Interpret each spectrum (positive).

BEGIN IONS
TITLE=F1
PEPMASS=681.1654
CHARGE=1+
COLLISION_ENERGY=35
594.993 60
549.043 510
463.086 50 C21H19O12+
411.126 89
301.063 999
286.107 86
END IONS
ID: Ion C30H33O18+, likely [M+H]+ of C30H32O18; structure open. A better scan would help confirm this. Confidence 0.70. The spectrum may be mixed. Observed at 53.1 min.
Candidates for C30H32O18 [M+H]+, with the chance of each: Chrysoeriol 7-O-(6''-malonyl-apiosyl-glucoside), COc1cc(-c2cc(=O)c3c(O)cc(OC4OC(COC(=O)CC(=O)O)C(O)C(O)C4OC4OCC(O)(CO)C4O)cc3o2)ccc1O (10%); none of these (90%)

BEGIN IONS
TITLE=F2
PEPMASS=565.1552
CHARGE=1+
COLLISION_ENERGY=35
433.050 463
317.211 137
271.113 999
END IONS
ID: Ranked ion formulas (unconfirmed): C18H35N2O14P2+ (score 0.34, explains 81%). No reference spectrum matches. Observed at 53.1 min.

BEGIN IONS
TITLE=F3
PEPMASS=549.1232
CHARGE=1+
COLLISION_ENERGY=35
463.114 42
302.097 81
301.144 999 C18H21O4+
END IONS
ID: Tentatively Luteolin 4'-methyl ether 7-(6''-malonylglucoside), COc1ccc(-c2cc(=O)c3c(O)cc(OC4OC(COC(=O)CC(=O)O)C(O)C(O)C4O)cc3o2)cc1O or a related isomer (C25H24O14, [M+H]+). Likely class: Flavonoids. A better scan would help confirm this. Confidence 0.51. Observed at 52.1 min.
Candidates, with the chance of each: Luteolin 4'-methyl ether 7-(6''-malonylglucoside), COc1ccc(-c2cc(=O)c3c(O)cc(OC4OC(COC(=O)CC(=O)O)C(O)C(O)C4O)cc3o2)cc1O as [M+H]+ (16%); Chrysoeriol 7-O-(6''-malonyl-glucoside), COc1cc(-c2cc(=O)c3c(O)cc(OC4OC(COC(=O)CC(=O)O)C(O)C(O)C4O)cc3o2)ccc1O as [M+H]+ (5%); Peonidin 3-(6''-malonyl-glucoside), COc1cc(-c2[o+]c3cc(O)cc(O)c3cc2OC2OC(COC(=O)CC(=O)O)C(O)C(O)C2O)ccc1O as [M]+ (4%); none of these (75%)

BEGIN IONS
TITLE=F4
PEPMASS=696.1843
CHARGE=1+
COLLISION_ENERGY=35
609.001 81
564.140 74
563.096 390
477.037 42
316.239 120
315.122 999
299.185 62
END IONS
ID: The ion is C31H35O18+. The selected precursor is its M+1 isotope peak. Confidence 0.90. Observed at 52.4 min.

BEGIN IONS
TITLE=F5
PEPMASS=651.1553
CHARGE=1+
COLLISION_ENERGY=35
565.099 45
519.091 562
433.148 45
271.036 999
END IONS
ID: The ion is C29H31O17+. A better scan would help confirm this. Observed at 52.7 min.

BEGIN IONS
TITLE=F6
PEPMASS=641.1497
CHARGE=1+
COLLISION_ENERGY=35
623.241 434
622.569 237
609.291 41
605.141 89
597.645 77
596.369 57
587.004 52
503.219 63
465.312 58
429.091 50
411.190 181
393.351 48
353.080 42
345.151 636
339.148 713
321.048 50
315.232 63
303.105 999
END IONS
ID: Ranked ion formulas (unconfirmed): C23H35N2O15P2+ (score 0.09, explains 57%). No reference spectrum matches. Observed at 52.9 min.

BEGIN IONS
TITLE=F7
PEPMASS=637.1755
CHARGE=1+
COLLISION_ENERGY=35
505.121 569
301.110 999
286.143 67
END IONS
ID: Tentative composition C29H33O16+. A better scan would help confirm this. Observed at 52.8 min.

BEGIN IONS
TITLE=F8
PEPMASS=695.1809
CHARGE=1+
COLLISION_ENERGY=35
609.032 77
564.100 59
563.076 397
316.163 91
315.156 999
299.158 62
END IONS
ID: The ion is C31H35O18+. A better scan would help confirm this. Observed at 52.4 min.

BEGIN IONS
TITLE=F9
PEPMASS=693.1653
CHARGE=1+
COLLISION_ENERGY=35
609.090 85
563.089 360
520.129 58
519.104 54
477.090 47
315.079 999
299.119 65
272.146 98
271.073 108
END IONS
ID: Ranked ion formulas (unconfirmed): C30H30N4NaO14+ (score 0.16, explains 89%). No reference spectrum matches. Observed at 52.4 min.

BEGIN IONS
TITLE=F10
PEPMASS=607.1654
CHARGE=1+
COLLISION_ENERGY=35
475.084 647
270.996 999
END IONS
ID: The ion is C28H31O15+. A better scan would help confirm this. Much of the strong signal is not assigned to this ion. Observed at 52.6 min.

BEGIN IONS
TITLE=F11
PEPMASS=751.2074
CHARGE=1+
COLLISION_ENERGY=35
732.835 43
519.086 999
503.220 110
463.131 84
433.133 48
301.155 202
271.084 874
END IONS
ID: Ranked ion formulas (unconfirmed): C28H40N4O18P+ (score 0.13, explains 85%); C26H45N2O19P2+ (score 0.11, explains 91%). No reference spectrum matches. Observed at 53.1 min.

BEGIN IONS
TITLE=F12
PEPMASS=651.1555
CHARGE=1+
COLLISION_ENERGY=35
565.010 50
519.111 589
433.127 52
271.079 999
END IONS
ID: The ion is C29H31O17+. A better scan would help confirm this. Observed at 52.2 min.

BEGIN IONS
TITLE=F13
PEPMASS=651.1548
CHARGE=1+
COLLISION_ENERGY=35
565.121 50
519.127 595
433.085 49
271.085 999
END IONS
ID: The ion is C29H31O17+. A better scan would help confirm this. Much of the strong signal is not assigned to this ion. Observed at 53.3 min.

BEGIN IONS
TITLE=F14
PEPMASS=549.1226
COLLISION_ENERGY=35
463.160 136
301.124 999 C21H17O2+
END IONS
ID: Tentative composition C25H25O14+. A better scan would help confirm this. Confidence 0.88. Observed at 53.1 min.
Candidates, with the chance of each: Chrysoeriol 7-O-(6''-malonyl-glucoside), COc1cc(-c2cc(=O)c3c(O)cc(OC4OC(COC(=O)CC(=O)O)C(O)C(O)C4O)cc3o2)ccc1O as [M+H]+ (7%); Peonidin 3-(6''-malonyl-glucoside), COc1cc(-c2[o+]c3cc(O)cc(O)c3cc2OC2OC(COC(=O)CC(=O)O)C(O)C(O)C2O)ccc1O as [M]+ (7%); COc1c(OC2OC(COC(=O)CC(=O)O)C(O)C(O)C2O)cc2oc(-c3ccc(O)cc3)cc(=O)c2c1O as [M+H]+ (6%); Luteolin 4'-methyl ether 7-(6''-malonylglucoside), COc1ccc(-c2cc(=O)c3c(O)cc(OC4OC(COC(=O)CC(=O)O)C(O)C(O)C4O)cc3o2)cc1O as [M+H]+ (4%); COc1c(OC2OC(COC(=O)CC(=O)O)C(O)C(O)C2O)cc2occ(-c3ccc(O)cc3)c(=O)c2c1O as [M+H]+ (4%); none of these (72%)

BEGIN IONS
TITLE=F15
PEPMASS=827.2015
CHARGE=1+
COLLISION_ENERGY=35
579.149 47 C30H27O12+
519.113 999 C24H23O13+
433.012 60
291.141 46
271.037 560
END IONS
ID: Ion C39H39O20+, likely [M+H]+ of C39H38O20; structure open. A better scan would help confirm this. Confidence 0.79. Observed at 52.7 min.

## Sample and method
Listed for the study as a whole: Petroselinum crispum, blank sample
MS platform: LTQ-FT (Thermo Fisher Scientific)
Run details: treatment: greenhouse grown, 34S labeled; tissue: shoot; organism: Petroselinum crispum; cultivar: Paramount
Data set: LC-MS analysis of parsley
Repository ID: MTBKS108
